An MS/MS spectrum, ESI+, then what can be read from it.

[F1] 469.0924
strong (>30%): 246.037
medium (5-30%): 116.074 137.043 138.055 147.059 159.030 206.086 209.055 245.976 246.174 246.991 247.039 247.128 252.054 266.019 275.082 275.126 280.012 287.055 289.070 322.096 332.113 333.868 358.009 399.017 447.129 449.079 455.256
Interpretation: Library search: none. Formula candidates: C19H21N2O10S+ 0.27. tR 43 s.

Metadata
Organism or sample type: Homo sapiens
MS platform: maXis
Study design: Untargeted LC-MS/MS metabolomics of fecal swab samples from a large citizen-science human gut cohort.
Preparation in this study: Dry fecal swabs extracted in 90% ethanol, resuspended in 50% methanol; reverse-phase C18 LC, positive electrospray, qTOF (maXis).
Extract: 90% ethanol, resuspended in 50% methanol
Material: feces
Clinical group: healthy
Dataset: AmericanGut3K dataset
